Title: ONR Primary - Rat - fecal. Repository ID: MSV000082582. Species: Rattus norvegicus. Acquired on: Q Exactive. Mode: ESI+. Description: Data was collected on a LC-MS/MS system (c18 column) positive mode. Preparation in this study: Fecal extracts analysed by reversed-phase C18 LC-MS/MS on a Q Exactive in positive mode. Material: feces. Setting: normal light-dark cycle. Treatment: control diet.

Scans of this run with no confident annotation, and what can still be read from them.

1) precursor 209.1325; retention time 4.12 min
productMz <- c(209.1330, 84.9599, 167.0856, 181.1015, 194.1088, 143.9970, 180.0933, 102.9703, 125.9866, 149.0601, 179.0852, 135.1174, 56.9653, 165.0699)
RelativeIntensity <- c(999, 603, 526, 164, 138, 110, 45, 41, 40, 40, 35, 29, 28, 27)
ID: Best ion formula, uncertain: C16H17+.
Assigned peaks: 165.0699 C13H9+ loss of C3H8; 167.0856 C13H11+ loss of C3H6; 179.0852 C14H11+ loss of C2H6; 181.1015 C14H13+ loss of C2H4; 194.1088 C15H14+•; 209.1330 C16H17+ (precursor)

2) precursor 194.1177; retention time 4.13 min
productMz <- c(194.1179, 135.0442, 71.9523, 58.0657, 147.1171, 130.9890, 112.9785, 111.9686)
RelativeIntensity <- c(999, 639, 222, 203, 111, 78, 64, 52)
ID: Ion C11H16NO2+, likely [M]+ of C11H16NO2; structure open.
Assigned peaks: 58.0657 C3H8N+; 135.0442 C8H7O2+ loss of C3H9N; 194.1179 C11H16NO2+ (precursor)
Chance of each structure for C11H16NO2 [M]+: 48% (4-carboxyphenyl)methyl-trimethylazanium, C[N+](C)(C)Cc1ccc(C(=O)O)cc1; 3% (3-carboxyphenyl)methyl-trimethylazanium, C[N+](C)(C)Cc1cccc(C(=O)O)c1; 49% not listed

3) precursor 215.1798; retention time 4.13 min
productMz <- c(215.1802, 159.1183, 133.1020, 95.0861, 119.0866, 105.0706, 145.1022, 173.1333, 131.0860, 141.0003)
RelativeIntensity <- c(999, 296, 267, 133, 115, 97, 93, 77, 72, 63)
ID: Composition C16H23+; not identified further.
Assigned peaks: 95.0861 C7H11+; 105.0706 C8H9+; 119.0866 C9H11+ loss of C7H12; 131.0860 C10H11+ loss of C6H12; 133.1020 C10H13+ loss of C6H10; 145.1022 C11H13+ loss of C5H10; 173.1333 C13H17+ loss of C3H6; 215.1802 C16H23+ (precursor)

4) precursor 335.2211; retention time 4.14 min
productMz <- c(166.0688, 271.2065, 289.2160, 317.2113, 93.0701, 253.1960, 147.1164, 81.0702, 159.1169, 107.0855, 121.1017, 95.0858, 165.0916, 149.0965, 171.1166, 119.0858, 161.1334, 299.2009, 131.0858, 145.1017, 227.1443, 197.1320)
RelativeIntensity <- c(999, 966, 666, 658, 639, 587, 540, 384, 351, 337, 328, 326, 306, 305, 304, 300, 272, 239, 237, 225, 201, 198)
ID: Composition C20H31O4+; not identified further.
Assigned peaks: 81.0702 C6H9+; 93.0701 C7H9+; 95.0858 C7H11+; 107.0855 C8H11+; 119.0858 C9H11+; 121.1017 C9H13+; 131.0858 C10H11+; 145.1017 C11H13+; 147.1164 C11H15+; 149.0965 C10H13O+; 159.1169 C12H15+; 161.1334 C12H17+; 165.0916 C10H13O2+; 171.1166 C13H15+; 253.1960 C19H25+ loss of CH6O4; 271.2065 C19H27O+ loss of CH2O2 + H2O; 289.2160 C19H29O2+ loss of CH2O2; 299.2009 C20H27O2+ loss of 2 H2O; 317.2113 C20H29O3+ loss of H2O
Chance of each structure for C20H30O4 [M+H]+: 7% CC12CCC3(O)C(CCC4C(C)(C(=O)O)CCCC43C)(CC1=O)C2; 6% CC(C)C12CCC3(CCC4C(C)(C(=O)O)CCCC4(C)C3=O)C1O2; 5% C=CC1(C)CC(O)C2(CCC3C(C)(C(=O)O)CCCC3(C)C2=O)C1; 4% CC(C)C1=CC23CCC4C(C)(C(=O)O)CCCC4(C)C2CC1OO3; 4% CC1(O)C(=O)C23CCC4C(C)(C(=O)O)CCCC4(C)C2CCC1C3; 74% not listed

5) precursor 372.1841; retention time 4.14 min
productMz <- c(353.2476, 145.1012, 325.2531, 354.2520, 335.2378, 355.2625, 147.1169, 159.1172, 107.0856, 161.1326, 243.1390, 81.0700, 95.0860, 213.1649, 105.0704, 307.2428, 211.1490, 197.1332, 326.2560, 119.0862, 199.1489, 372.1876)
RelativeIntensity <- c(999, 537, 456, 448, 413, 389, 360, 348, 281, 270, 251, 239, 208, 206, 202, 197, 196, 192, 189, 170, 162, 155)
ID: Small ions: 161.1326 C12H17+, 159.1172 C12H15+, 147.1169 C11H15+, 145.1012 C11H13+, 119.0862 C9H11+, 107.0856 C8H11+, 105.0704 C8H9+, 95.0860 C7H11+, 81.0700 C6H9+.

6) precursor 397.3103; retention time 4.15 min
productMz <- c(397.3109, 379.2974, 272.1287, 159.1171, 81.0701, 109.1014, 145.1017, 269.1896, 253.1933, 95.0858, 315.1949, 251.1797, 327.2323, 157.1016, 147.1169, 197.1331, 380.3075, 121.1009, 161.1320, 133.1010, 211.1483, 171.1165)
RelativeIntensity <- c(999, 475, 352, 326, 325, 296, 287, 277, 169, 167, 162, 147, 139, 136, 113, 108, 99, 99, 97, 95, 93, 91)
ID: Composition C27H41O2+; not identified further. Likely class: Steroids and steroid derivatives.
Assigned peaks: 81.0701 C6H9+; 95.0858 C7H11+; 109.1014 C8H13+; 121.1009 C9H13+; 133.1010 C10H13+; 145.1017 C11H13+; 147.1169 C11H15+; 157.1016 C12H13+; 159.1171 C12H15+; 161.1320 C12H17+; 171.1165 C13H15+; 197.1331 C15H17+; 211.1483 C16H19+; 251.1797 C19H23+; 269.1896 C19H25O+; 327.2323 C22H31O2+ loss of C5H10; 380.3075 C27H40O+•; 397.3109 C27H41O2+ (precursor)

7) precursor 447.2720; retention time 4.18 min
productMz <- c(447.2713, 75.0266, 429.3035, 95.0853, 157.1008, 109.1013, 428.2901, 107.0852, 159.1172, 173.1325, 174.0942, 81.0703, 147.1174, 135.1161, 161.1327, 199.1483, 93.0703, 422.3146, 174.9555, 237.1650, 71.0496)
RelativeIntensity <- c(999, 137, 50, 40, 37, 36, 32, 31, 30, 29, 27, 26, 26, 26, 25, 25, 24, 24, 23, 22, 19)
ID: Best ion formula, uncertain: C24H40NaO6+. A better scan would help confirm this.
Assigned peaks: 71.0496 C4H7O+; 81.0703 C6H9+; 93.0703 C7H9+; 95.0853 C7H11+; 107.0852 C8H11+; 109.1013 C8H13+; 135.1161 C10H15+; 147.1174 C11H15+; 157.1008 C12H13+; 159.1172 C12H15+; 161.1327 C12H17+; 173.1325 C13H17+; 199.1483 C15H19+; 237.1650 C18H21+; 447.2713 C24H40NaO6+ (precursor)

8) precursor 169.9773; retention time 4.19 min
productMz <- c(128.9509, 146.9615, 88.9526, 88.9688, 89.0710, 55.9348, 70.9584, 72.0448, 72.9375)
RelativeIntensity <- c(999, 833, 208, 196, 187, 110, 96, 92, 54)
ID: Reads as inorganic or metal-containing ion.

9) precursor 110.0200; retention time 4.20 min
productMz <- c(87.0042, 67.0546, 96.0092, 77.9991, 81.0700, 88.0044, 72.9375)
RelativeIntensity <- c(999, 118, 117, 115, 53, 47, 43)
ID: Not annotated.

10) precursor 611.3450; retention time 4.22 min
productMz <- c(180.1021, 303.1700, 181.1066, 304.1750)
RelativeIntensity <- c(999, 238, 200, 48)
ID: Ion C33H47N4O7+, likely [M+H]+ of C33H46N4O7; structure open. Likely class: Tetrapyrroles and derivatives.
Assigned peaks: 180.1021 C10H14NO2+; 303.1700 C17H23N2O3+

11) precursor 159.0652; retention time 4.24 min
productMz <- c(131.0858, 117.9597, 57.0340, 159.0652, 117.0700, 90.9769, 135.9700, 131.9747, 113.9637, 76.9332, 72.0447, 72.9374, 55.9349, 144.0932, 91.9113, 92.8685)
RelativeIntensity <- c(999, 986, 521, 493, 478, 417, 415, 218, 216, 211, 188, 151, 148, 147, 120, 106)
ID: Best ion formula, uncertain: C7H11O4+. A better scan would help confirm this.

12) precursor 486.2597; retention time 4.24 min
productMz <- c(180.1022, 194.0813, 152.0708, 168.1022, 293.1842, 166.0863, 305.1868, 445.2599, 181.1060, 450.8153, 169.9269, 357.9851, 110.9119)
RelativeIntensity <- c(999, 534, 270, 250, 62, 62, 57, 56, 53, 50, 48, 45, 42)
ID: Ion C26H36N3O6+, likely [M+H]+ of C26H35N3O6; structure open.
Assigned peaks: 152.0708 C8H10NO2+; 166.0863 C9H12NO2+; 168.1022 C9H14NO2+; 180.1022 C10H14NO2+; 194.0813 C10H12NO3+; 305.1868 C17H25N2O3+
Chance of each structure for C26H35N3O6 [M+H]+: 12% CCC1C(=O)NC(Cc2[nH]c(Cc3[nH]c(C=O)c(C)c3CCC(=O)O)c(CCC(=O)O)c2C)C1C (in silico); 88% not listed

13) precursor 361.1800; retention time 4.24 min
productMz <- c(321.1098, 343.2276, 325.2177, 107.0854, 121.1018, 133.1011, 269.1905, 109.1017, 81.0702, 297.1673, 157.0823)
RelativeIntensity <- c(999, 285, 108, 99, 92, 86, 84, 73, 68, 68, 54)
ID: Best ion formula, uncertain: C24H25O3+. May be an in-source fragment. Some main peaks are unassigned, so the spectrum may be mixed.

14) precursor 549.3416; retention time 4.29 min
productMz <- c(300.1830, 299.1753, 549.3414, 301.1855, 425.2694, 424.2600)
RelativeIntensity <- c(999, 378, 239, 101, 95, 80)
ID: Best ion formula, uncertain: C32H45N4O4+. A better scan would help confirm this.
Assigned peaks: 299.1753 C18H23N2O2+; 300.1830 C18H24N2O2+•; 424.2600 C25H34N3O3+; 425.2694 C27H37O4+; 549.3414 C32H45N4O4+ (precursor)

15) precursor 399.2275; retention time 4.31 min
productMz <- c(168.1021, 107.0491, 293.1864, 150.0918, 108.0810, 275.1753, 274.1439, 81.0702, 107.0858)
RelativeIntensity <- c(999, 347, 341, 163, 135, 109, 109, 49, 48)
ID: Ion C23H31N2O4+, likely [M+H]+ of C23H30N2O4; structure open.
Assigned peaks: 81.0702 C6H9+; 107.0491 C7H7O+; 107.0858 C8H11+; 108.0810 C7H10N+; 150.0918 C9H12NO+; 168.1021 C9H14NO2+; 274.1439 C16H20NO3+; 275.1753 C16H23N2O2+; 293.1864 C16H25N2O3+

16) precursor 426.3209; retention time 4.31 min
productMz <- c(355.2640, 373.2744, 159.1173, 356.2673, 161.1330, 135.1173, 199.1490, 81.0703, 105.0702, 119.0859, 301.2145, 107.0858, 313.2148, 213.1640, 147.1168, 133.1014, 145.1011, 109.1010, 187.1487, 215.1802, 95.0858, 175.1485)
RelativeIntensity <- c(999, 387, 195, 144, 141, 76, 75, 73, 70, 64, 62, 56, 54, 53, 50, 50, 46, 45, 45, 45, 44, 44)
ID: Likely Muricholic acid, CC(CCC(=O)O)C1CCC2C3C(O)C(O)C4CC(O)CCC4(C)C3CCC12C (C24H40O5, [M+NH4]+). Likely class: Steroids and steroid derivatives.
Assigned peaks: 81.0703 C6H9+; 95.0858 C7H11+; 105.0702 C8H9+; 107.0858 C8H11+; 109.1010 C8H13+; 119.0859 C9H11+; 133.1014 C10H13+; 135.1173 C10H15+; 145.1011 C11H13+; 147.1168 C11H15+; 159.1173 C12H15+; 161.1330 C12H17+; 175.1485 C13H19+; 187.1487 C14H19+; 199.1490 C15H19+; 213.1640 C16H21+; 215.1802 C16H23+; 313.2148 C21H29O2+; 355.2640 C24H35O2+ loss of H9NO3; 373.2744 C24H37O3+ loss of 2 H2O + NH3
Chance of each structure for C24H40O5 [M+NH4]+: 71% Muricholic acid, CC(CCC(=O)O)C1CCC2C3C(O)C(O)C4CC(O)CCC4(C)C3CCC12C; 5% CC(CCC(=O)O)C1CCC2C3C(O)CC4CC(O)CCC4(C)C3C(O)CC12C; 24% not listed

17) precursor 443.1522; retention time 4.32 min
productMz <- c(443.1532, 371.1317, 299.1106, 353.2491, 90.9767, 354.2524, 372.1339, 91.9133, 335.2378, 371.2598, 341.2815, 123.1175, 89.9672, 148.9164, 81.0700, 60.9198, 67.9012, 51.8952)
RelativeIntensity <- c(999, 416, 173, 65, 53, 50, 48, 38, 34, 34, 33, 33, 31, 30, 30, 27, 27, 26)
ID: Ion C18H28NaO11+, likely [M+Na]+ of C18H28O11; structure open. Likely class: Carboxylic acids and derivatives. This ion alone may not settle the call.
Assigned peaks: 81.0700 C6H9+; 123.1175 C9H15+; 299.1106 C12H20NaO7+; 371.1317 C15H24NaO9+ loss of C3H4O2; 443.1532 C18H28NaO11+ (precursor)

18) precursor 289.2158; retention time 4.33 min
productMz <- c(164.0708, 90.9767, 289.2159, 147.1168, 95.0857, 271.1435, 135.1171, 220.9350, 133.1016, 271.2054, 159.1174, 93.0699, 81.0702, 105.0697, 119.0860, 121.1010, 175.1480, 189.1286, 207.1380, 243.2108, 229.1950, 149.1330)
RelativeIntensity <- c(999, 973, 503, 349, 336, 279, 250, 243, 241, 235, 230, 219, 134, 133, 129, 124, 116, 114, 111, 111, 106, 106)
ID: Precursor loses H2O to 271.2054, CH2O2 to 243.2108, C2H4O2 to 229.1950. Small ions: 159.1174 C12H15+, 149.1330 C11H17+, 147.1168 C11H15+, 135.1171 C10H15+, 133.1016 C10H13+, 121.1010 C9H13+, 119.0860 C9H11+, 105.0697 C8H9+, 95.0857 C7H11+, 93.0699 C7H9+, 81.0702 C6H9+.

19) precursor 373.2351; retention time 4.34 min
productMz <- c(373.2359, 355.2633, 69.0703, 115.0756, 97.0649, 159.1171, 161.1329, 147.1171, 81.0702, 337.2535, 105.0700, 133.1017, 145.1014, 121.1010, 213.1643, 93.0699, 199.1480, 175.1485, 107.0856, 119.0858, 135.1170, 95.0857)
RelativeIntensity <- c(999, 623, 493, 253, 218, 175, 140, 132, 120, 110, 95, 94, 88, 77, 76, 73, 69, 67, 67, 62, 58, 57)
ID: Ion C21H34NaO4+, likely [M+Na]+ of C21H34O4; structure open. Likely class: Steroids and steroid derivatives. This ion alone may not settle the call.
Assigned peaks: 69.0703 C5H9+; 81.0702 C6H9+; 93.0699 C7H9+; 95.0857 C7H11+; 97.0649 C6H9O+; 105.0700 C8H9+; 107.0856 C8H11+; 115.0756 C6H11O2+; 119.0858 C9H11+; 121.1010 C9H13+; 133.1017 C10H13+; 135.1170 C10H15+; 145.1014 C11H13+; 147.1171 C11H15+; 159.1171 C12H15+; 161.1329 C12H17+; 175.1485 C13H19+; 199.1480 C15H19+; 213.1643 C16H21+; 373.2359 C21H34NaO4+ (precursor)

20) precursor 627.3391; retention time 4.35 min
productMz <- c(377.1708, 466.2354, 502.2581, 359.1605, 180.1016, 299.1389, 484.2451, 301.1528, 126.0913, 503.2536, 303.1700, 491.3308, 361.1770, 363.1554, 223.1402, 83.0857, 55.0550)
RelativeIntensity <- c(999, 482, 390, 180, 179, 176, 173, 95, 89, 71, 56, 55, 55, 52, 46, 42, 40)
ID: Best ion formula, uncertain: C33H47N4O8+.
Assigned peaks: 55.0550 C4H7+; 83.0857 C6H11+; 126.0913 C7H12NO+; 180.1016 C10H14NO2+; 223.1402 C7H19N4O4+; 299.1389 C17H19N2O3+; 303.1700 C17H23N2O3+; 359.1605 C19H23N2O5+; 361.1770 C19H25N2O5+; 363.1554 C18H23N2O6+; 377.1708 C19H25N2O6+; 484.2451 C26H34N3O6+

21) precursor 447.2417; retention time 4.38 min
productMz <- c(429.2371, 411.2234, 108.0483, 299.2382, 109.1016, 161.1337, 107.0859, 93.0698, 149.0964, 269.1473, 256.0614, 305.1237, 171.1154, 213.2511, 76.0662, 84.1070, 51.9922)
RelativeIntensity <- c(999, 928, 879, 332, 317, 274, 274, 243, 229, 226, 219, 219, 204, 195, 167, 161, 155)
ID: Small ions: 149.0964 C10H13O+, 109.1016 C8H13+, 107.0859 C8H11+, 93.0698 C7H9+.

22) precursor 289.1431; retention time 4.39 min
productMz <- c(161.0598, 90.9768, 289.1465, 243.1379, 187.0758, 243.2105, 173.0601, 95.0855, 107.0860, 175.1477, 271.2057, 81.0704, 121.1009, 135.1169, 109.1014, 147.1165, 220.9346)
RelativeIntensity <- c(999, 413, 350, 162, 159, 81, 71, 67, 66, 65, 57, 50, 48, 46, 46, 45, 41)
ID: Ion C17H21O4+, likely [M+H]+ of C17H20O4; structure open.
Assigned peaks: 81.0704 C6H9+; 95.0855 C7H11+; 107.0860 C8H11+; 109.1014 C8H13+; 121.1009 C9H13+; 135.1169 C10H15+; 147.1165 C11H15+; 161.0598 C10H9O2+; 173.0601 C11H9O2+; 175.1477 C13H19+; 187.0758 C12H11O2+; 243.1379 C16H19O2+ loss of CH2O2; 289.1465 C17H21O4+ (precursor)
Chance of each structure for C17H20O4 [M+H]+: 37% CC1(C(=O)O)CCCC2(C)c3ccc(O)cc3C(=O)CC12; 63% not listed
